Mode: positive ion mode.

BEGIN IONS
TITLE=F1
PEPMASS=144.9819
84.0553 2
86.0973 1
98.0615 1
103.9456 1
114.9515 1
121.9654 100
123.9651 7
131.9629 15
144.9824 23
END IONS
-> Reads as inorganic or metal-containing ion. Estimated probability 0.80. Retention 8.4 min.

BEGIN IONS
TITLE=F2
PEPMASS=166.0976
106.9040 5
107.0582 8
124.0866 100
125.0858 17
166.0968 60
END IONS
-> C8H12N3O+; most likely C8H11N3O as [M+H]+. No structure assigned. Estimated probability 0.84. Retention 9.1 min.
Candidates for C8H11N3O [M+H]+, with the chance of each: CC(=O)Nc1nc(N)ccc1C (in silico) (0.10); CC(=O)Nc1cc(C)cc(N)n1 (in silico) (0.04); CC(=O)Nc1ccc(C)c(N)n1 (in silico) (0.04); other (0.82)
Peaks: 166.0968 C8H12N3O+ (precursor); 124.0866 C6H10N3+ (C2H2O lost)

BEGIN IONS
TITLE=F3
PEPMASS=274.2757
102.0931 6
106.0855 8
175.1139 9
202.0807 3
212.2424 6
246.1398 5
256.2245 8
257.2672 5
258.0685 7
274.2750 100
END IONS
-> Tentative composition C16H36NO2+. Retention 8.6 min.

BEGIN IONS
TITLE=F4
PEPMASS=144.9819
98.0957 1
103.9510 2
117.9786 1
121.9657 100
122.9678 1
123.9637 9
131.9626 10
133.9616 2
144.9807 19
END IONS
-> Reads as inorganic or metal-containing ion. Estimated probability 0.80. Retention 9.4 min.

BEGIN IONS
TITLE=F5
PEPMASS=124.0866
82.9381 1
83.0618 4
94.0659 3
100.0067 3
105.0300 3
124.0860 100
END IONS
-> Tentative composition C6H10N3+. Retention 7.9 min.

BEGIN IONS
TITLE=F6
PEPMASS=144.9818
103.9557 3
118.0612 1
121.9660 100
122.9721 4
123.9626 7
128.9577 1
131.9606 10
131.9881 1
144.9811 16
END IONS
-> Reads as inorganic or metal-containing ion. Estimated probability 0.80. Retention 8.9 min.

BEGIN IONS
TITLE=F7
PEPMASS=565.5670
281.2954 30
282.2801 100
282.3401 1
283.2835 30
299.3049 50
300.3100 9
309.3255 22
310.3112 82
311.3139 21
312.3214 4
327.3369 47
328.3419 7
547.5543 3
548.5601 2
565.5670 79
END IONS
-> [M+H]+ of C36H72N2O2; probably N-[2-(hexadecanoylamino)ethyl]octadecanamide, CCCCCCCCCCCCCCCCCC(=O)NCCNC(=O)CCCCCCCCCCCCCCC or a near isomer. Likely class: Fatty Acyls. Estimated probability 0.73. Retention 9.5 min.
Candidates for C36H72N2O2 [M+H]+, with the chance of each: N-[2-(hexadecanoylamino)ethyl]octadecanamide, CCCCCCCCCCCCCCCCCC(=O)NCCNC(=O)CCCCCCCCCCCCCCC (0.73); other (0.27)
Peaks: 565.5670 C36H73N2O2+ (precursor); 327.3369 C20H43N2O+; 310.3112 C20H40NO+; 309.3255 C20H41N2+; 299.3049 C18H39N2O+; 282.2801 C18H36NO+; 281.2954 C18H37N2+

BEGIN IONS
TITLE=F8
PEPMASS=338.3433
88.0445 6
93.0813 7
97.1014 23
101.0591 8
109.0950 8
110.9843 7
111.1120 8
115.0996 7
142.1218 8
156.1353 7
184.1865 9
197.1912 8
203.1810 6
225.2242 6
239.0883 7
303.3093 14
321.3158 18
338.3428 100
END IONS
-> Tentative composition C22H44NO+. Retention 8.9 min.

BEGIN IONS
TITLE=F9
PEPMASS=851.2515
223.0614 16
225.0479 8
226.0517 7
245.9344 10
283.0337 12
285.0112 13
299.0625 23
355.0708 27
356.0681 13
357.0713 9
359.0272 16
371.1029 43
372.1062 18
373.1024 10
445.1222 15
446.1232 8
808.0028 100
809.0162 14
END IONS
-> Reads as siloxane background ion. Estimated probability 0.95. Retention 8.8 min.

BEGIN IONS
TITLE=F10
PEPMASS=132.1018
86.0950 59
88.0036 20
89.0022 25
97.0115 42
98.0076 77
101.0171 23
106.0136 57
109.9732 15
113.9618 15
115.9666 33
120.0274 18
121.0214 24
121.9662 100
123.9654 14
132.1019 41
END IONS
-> C6H14NO2+; most likely C6H13NO2 as [M+H]+. No structure assigned. Some main peaks are unassigned, so the spectrum may be mixed. Retention 8.7 min.

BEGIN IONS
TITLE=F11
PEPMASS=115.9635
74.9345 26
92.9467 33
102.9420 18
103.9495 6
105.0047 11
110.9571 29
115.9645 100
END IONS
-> Reads as inorganic or metal-containing ion. A better scan would help confirm this. Estimated probability 0.73. Retention 8.2 min.

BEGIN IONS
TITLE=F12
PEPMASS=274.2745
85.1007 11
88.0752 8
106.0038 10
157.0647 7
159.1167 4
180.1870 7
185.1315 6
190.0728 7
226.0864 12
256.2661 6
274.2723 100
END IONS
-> Tentative composition C16H36NO2+. Retention 9.1 min.

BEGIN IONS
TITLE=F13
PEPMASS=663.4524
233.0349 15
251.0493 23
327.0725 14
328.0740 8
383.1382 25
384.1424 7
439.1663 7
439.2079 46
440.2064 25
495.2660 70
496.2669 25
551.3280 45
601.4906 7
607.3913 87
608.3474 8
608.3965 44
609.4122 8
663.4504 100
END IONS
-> Likely Tris(2,4-di-tert-butylphenyl)phosphate, CC(C)(C)c1ccc(OP(=O)(Oc2ccc(C(C)(C)C)cc2C(C)(C)C)Oc2ccc(C(C)(C)C)cc2C(C)(C)C)c(C(C)(C)C)c1 (C42H63O4P, [M+H]+). Likely class: Organic phosphoric acids and derivatives. Estimated probability 0.79. Retention 9.5 min.
Candidates for C42H63O4P [M+H]+, with the chance of each: Tris(2,4-di-tert-butylphenyl)phosphate, CC(C)(C)c1ccc(OP(=O)(Oc2ccc(C(C)(C)C)cc2C(C)(C)C)Oc2ccc(C(C)(C)C)cc2C(C)(C)C)c(C(C)(C)C)c1 (0.79); other (0.21)
Peaks: 663.4504 C42H64O4P+ (precursor); 607.3913 C38H56O4P+ (C4H8 lost); 551.3280 C34H48O4P+; 495.2660 C30H40O4P+; 383.1382 C22H24O4P+; 233.0349 C12H10O3P+

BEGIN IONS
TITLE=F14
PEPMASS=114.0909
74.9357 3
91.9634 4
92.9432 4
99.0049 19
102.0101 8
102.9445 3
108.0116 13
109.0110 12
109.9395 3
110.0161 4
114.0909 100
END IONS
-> Tentative composition C6H12NO+. Retention 8.3 min.

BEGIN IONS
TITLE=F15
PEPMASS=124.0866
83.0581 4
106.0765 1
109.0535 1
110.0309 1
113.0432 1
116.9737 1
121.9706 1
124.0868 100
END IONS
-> Tentative composition C6H10N3+. A better scan would help confirm this. Retention 9.0 min.

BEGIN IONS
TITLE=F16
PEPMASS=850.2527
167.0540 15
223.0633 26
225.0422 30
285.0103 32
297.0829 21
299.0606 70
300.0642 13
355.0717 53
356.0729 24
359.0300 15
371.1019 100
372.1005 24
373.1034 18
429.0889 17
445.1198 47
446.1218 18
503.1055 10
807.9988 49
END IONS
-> Reads as siloxane background ion. Estimated probability 0.95. Retention 8.8 min.

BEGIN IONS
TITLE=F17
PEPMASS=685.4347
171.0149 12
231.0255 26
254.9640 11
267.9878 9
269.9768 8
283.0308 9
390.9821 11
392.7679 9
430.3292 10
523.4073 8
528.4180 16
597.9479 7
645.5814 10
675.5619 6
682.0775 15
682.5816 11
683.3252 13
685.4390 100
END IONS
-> Ion formula C42H63NaO4P+; adduct and structure open. Another ion of the same compound would help confirm this. Retention 9.5 min.

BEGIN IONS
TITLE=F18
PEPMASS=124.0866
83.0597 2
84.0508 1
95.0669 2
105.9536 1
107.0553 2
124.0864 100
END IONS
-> Ion formula C6H10N3+; adduct and structure open. Retention 9.5 min.

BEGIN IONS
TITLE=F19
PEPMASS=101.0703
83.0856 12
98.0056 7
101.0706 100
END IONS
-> Tentative composition C4H9N2O+. A better scan would help confirm this. Retention 9.7 min.

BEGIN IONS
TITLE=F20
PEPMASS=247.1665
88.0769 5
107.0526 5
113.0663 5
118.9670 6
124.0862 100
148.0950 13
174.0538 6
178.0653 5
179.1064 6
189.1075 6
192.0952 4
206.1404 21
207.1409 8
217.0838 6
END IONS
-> Ion formula C12H19N6+; adduct and structure open. A better scan would help confirm this. Estimated probability 0.97. Retention 8.7 min.
Peaks: 206.1404 C10H16N5+ (C2H3N lost); 124.0862 C6H10N3+

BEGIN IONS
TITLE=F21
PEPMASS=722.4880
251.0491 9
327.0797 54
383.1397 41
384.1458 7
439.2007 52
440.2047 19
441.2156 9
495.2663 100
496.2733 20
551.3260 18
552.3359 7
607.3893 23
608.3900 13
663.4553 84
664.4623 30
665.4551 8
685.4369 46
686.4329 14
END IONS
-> Tentative composition C44H69NO5P+. Estimated probability 0.58. Retention 9.5 min.
Peaks: 663.4553 C42H64O4P+ (C2H5NO lost); 608.3900 C37H55NO4P+; 607.3893 C38H56O4P+; 551.3260 C34H48O4P+; 495.2663 C30H40O4P+; 441.2156 C26H34O4P+; 439.2007 C26H32O4P+

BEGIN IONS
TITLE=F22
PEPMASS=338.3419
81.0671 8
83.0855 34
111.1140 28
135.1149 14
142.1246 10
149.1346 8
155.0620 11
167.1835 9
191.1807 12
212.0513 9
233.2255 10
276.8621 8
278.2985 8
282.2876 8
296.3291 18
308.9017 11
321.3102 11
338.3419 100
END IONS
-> Tentatively the lipid FA 22:1 amide (C22H43NO, [M+H]+). Retention 8.4 min.

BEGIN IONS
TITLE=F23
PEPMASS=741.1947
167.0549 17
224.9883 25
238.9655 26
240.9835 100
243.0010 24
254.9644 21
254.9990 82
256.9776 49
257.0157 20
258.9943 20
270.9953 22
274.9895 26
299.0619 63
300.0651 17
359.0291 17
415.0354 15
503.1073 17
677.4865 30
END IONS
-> Reads as siloxane background ion. A better scan would help confirm this. Estimated probability 0.93. Retention 8.4 min.

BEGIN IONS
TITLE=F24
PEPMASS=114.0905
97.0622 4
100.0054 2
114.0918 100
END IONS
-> Tentative composition C6H12NO+. A better scan would help confirm this. Retention 9.5 min.

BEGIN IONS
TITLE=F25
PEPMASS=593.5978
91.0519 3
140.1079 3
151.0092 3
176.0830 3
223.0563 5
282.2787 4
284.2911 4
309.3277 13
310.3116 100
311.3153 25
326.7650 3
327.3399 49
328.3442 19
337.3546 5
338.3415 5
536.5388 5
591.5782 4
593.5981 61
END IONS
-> [M+H]+ of C38H76N2O2; probably CCCCCCCCCCCCCCCCCC(=O)NCCNC(=O)CCCCCCCCCCCCCCCCC or a near isomer. Likely class: Fatty Acyls. Estimated probability 0.72. Retention 9.7 min.
Candidates for C38H76N2O2 [M+H]+, with the chance of each: CCCCCCCCCCCCCCCCCC(=O)NCCNC(=O)CCCCCCCCCCCCCCCCC (0.72); other (0.28)
Peaks: 593.5981 C38H77N2O2+ (precursor); 536.5388 C35H70NO2+ (C3H7N lost); 338.3415 C22H44NO+; 337.3546 C22H45N2+; 310.3116 C20H40NO+; 309.3277 C20H41N2+; 284.2911 C18H38NO+

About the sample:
MS platform: maXis 4G
Run type: blank
Study: AMG Bloom Attack
